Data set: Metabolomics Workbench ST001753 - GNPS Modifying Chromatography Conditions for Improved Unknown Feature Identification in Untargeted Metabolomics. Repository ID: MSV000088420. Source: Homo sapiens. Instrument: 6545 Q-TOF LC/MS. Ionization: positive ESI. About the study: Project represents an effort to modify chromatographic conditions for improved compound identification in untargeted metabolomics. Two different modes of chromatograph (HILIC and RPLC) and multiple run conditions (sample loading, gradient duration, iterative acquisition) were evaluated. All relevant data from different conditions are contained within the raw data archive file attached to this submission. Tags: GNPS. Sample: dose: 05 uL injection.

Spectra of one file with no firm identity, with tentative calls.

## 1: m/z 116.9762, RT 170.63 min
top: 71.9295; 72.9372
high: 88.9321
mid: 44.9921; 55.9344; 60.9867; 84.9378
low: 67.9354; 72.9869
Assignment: Reads as inorganic or metal-containing ion. Confidence 0.80.

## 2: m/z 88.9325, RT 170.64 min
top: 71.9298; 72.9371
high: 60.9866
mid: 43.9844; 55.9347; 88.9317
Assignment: Reads as inorganic or metal-containing ion. Confidence 0.80.

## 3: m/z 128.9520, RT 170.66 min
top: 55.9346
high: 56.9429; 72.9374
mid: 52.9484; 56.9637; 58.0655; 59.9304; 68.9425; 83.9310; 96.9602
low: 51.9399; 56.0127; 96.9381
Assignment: Reads as inorganic or metal-containing ion. Confidence 0.80.

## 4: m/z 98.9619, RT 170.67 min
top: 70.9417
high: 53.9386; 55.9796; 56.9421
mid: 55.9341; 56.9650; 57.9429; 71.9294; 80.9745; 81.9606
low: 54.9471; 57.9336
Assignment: Reads as inorganic or metal-containing ion. Confidence 0.80.

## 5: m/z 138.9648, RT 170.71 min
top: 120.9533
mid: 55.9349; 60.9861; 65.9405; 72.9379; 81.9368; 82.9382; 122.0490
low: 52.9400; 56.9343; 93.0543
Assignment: Reads as inorganic or metal-containing ion. Confidence 0.80.

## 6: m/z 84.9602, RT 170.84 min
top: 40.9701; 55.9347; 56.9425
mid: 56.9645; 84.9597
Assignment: Reads as inorganic or metal-containing ion. Confidence 0.80.

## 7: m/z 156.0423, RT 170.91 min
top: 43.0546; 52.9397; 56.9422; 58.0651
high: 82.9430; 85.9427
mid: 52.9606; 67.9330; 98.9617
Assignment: C3H11NO4P+; most likely C3H10NO4P as [M+H]+. No structure assigned. Much of the strong signal is not assigned to this ion.

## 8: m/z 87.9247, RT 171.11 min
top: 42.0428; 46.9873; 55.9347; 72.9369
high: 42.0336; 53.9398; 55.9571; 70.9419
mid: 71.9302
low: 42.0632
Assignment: Reads as inorganic or metal-containing ion. Confidence 0.80.
